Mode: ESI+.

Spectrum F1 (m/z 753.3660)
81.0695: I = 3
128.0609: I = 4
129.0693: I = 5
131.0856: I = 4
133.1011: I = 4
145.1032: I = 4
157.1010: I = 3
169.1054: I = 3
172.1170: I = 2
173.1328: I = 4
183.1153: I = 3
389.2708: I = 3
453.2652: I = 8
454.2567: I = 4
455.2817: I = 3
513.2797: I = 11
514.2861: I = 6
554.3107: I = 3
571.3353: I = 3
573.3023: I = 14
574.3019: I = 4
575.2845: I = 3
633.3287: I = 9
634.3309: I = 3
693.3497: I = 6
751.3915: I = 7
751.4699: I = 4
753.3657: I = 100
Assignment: Ion formula probably C36H58NaO15+. Retention time: 3.9 min.
Peak assignments: 81.0695 C6H9+; 129.0693 C10H9+; 131.0856 C10H11+; 133.1011 C10H13+; 157.1010 C12H13+; 173.1328 C13H17+; 389.2708 C24H37O4+; 454.2567 C24H38O8+•; 455.2817 C28H39O5+; 513.2797 C28H42NaO7+; 554.3107 C29H46O10+•; 573.3023 C30H46NaO9+; 575.2845 C29H44NaO10+; 633.3287 C34H49O11+; 753.3657 C36H58NaO15+ precursor

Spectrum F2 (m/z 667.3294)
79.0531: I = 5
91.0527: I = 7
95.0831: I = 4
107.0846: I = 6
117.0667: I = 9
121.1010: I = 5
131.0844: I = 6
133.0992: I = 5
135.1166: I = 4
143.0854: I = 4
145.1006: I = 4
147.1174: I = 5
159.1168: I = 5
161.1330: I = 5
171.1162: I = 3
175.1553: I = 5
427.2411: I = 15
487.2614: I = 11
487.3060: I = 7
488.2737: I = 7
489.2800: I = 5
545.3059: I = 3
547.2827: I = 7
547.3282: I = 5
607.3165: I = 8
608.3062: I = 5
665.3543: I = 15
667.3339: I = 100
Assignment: Small ions: 171.1162 C13H15+, 161.1330 C12H17+, 159.1168 C12H15+, 147.1174 C11H15+, 145.1006 C11H13+, 143.0854 C11H11+, 135.1166 C10H15+, 121.1010 C9H13+. Retention time: 4.0 min.

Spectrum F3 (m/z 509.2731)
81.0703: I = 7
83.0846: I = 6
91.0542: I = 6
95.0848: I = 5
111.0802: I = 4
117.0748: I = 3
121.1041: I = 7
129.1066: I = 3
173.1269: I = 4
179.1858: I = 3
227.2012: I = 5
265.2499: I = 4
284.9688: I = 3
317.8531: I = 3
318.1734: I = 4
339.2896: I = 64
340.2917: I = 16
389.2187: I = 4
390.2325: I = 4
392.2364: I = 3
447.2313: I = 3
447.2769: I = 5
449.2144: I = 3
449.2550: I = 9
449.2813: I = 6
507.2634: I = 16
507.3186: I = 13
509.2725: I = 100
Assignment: Small ions: 95.0848 C7H11+, 91.0542 C7H7+, 83.0846 C6H11+, 81.0703 C6H9+. Retention time: 4.0 min.

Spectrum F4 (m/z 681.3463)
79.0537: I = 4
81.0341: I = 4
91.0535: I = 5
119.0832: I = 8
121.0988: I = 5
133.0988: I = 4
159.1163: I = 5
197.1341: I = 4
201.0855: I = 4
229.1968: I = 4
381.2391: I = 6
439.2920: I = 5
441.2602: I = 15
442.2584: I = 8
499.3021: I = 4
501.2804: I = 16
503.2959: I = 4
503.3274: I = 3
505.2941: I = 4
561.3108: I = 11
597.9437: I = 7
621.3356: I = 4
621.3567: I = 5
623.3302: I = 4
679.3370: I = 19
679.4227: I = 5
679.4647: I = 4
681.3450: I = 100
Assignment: Neutral losses: C6H12O6 to 501.2804. Small ions: 159.1163 C12H15+, 91.0535 C7H7+, 81.0341 C5H5O+, 79.0537 C6H7+. Often a marker: 91.0535 (benzyl or tropylium); isomers are possible. Retention time: 4.0 min.

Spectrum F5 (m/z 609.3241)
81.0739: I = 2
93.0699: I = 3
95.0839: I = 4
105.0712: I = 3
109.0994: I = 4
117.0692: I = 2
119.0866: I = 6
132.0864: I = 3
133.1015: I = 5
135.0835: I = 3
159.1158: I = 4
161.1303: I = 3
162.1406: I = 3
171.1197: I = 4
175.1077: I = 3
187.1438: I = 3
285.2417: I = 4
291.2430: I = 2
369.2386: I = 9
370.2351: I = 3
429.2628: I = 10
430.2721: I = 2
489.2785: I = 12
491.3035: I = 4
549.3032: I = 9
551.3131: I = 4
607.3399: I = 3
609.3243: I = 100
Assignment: Ion formula probably C30H50NaO11+. Retention time: 4.1 min.
Peak assignments: 93.0699 C7H9+; 117.0692 C9H9+; 133.1015 C10H13+; 159.1158 C12H15+; 162.1406 C12H18+•; 285.2417 C17H33O3+; 369.2386 C22H34NaO3+; 370.2351 C20H34O6+•; 429.2628 C24H38NaO5+; 549.3032 C28H46NaO9+ loss of C2H4O2; 609.3243 C30H50NaO11+ precursor

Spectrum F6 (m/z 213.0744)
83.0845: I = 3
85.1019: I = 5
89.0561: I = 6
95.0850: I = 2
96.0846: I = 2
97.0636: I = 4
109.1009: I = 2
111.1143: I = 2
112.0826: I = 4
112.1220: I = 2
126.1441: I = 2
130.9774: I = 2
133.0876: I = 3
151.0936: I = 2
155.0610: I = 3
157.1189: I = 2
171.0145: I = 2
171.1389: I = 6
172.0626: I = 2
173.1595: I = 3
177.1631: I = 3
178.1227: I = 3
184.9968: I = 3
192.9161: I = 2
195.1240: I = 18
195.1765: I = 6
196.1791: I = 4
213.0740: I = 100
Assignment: Small ions: 109.1009 C8H13+, 95.0850 C7H11+, 85.1019 C6H13+, 83.0845 C6H11+. Retention time: 4.1 min.

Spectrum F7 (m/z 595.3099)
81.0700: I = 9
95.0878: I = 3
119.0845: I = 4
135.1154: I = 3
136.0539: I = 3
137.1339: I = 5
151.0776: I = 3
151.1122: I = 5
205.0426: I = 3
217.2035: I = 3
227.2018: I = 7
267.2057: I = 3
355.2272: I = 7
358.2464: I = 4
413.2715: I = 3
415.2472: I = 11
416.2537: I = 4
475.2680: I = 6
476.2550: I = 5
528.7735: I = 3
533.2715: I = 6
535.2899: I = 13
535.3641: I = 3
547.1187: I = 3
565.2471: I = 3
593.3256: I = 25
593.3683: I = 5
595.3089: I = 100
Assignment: Neutral losses: C2H4O2 to 535.2899, C6H12O6 to 415.2472. Small ions: 151.1122 C10H15O+, 81.0700 C6H9+. Retention time: 4.1 min.

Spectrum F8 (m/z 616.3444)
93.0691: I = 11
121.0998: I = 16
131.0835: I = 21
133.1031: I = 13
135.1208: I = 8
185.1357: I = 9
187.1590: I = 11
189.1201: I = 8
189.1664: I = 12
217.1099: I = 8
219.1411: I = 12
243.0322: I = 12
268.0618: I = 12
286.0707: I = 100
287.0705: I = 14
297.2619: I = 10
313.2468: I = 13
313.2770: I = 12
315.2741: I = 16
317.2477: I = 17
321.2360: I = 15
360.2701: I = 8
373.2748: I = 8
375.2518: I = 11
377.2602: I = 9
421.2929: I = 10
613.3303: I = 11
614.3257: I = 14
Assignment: Ion formula probably C27H55NO12P+. This scan alone may not settle the call. Retention time: 4.2 min.
Ranked candidates for C27H54NO12P [M+H]+: CCCCCCCCCCCCCCCC(=O)OCC(O)COP(=O)(O)OCCNCC1(O)OCC(O)C(O)C1O, p=25%; CCCCCCCCCCCCCCCC(=O)OC(CO)COP(=O)(O)OCCNCC1(O)OCC(O)C(O)C1O, p=8%; not listed, p=67%
Peak assignments: 93.0691 C7H9+; 268.0618 C15H10NO4+; 286.0707 C15H12NO5+; 313.2770 C22H35N+•; 317.2477 C21H33O2+; 373.2748 C24H37O3+; 421.2929 C25H41O5+

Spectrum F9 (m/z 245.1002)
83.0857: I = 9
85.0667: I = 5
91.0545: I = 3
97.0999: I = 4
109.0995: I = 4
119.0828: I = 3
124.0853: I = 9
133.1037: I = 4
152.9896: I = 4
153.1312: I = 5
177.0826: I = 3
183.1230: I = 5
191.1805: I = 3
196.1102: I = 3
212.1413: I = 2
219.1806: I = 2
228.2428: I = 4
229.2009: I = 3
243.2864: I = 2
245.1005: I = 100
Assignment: Small ions: 91.0545 C7H7+, 83.0857 C6H11+. Often a marker: 91.0545 (benzyl or tropylium); isomers are possible. Retention time: 4.2 min.

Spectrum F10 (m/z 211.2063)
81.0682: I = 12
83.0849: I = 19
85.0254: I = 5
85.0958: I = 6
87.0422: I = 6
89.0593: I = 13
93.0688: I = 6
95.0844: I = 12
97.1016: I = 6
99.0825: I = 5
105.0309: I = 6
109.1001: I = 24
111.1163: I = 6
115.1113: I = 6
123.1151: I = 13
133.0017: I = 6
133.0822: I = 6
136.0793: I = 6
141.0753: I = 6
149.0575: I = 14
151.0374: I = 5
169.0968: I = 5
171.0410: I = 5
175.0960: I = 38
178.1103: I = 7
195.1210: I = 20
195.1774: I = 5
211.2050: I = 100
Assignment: Ion formula probably C14H27O+. Retention time: 4.2 min.

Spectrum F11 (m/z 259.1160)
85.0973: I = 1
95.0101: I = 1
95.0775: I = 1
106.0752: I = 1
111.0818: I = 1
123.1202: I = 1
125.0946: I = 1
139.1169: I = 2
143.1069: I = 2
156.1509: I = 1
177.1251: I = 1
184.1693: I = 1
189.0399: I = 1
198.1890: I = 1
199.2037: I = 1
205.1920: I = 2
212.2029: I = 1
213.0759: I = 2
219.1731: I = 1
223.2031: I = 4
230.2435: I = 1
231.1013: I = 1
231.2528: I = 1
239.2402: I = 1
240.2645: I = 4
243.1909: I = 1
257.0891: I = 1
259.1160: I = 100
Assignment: Small ions: 143.1069 C8H15O2+. Retention time: 4.3 min.

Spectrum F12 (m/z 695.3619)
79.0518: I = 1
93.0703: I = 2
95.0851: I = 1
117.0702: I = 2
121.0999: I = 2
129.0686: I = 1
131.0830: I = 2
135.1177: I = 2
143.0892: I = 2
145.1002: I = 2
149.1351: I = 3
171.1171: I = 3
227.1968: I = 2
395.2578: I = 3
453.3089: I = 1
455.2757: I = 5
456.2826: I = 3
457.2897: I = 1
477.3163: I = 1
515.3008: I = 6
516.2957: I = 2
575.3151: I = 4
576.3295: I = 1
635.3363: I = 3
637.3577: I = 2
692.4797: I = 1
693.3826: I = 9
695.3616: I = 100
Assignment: Ion formula probably C36H55O13+. This scan alone may not settle the call. Retention time: 4.3 min.

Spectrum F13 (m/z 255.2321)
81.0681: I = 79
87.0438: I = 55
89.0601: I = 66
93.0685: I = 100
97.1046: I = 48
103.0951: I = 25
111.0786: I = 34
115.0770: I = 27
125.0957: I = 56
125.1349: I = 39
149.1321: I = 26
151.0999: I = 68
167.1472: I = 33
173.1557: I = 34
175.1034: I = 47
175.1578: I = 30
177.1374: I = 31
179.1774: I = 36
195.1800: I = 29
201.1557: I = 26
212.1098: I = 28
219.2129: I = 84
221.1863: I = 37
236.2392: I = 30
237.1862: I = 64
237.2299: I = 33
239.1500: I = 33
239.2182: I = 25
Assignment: Ion formula probably C16H31O2+. Much of the strong signal is not assigned to this ion. Retention time: 4.3 min.

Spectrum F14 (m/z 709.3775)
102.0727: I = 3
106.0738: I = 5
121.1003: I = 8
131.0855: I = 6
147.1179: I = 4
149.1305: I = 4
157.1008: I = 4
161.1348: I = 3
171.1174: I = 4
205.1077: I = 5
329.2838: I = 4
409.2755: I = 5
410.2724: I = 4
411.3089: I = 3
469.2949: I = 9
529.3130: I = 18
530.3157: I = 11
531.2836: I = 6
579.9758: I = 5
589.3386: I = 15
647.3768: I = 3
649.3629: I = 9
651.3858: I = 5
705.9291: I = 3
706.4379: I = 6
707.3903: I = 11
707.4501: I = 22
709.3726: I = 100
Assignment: Neutral losses: C6H12O6 to 529.3130. Small ions: 171.1174 C13H15+, 157.1008 C12H13+, 131.0855 C10H11+. Retention time: 4.3 min.

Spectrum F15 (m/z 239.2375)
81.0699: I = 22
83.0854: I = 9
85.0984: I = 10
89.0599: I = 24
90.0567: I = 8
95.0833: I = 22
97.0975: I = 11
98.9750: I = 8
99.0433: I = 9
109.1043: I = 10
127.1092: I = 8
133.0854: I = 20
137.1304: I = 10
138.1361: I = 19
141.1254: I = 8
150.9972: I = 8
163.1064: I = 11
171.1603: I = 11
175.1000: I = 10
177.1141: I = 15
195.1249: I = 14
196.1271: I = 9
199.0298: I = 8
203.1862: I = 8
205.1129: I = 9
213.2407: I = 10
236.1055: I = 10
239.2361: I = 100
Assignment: Ion formula probably C16H31O+. Much of the strong signal is not assigned to this ion. Retention time: 4.4 min.

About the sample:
MS platform: maXis
Run type: blank
Method: RP C18 LC-MS/MS positive, maXis qTOF
Dataset: AMG 500 antibiotics 09222016
Accession: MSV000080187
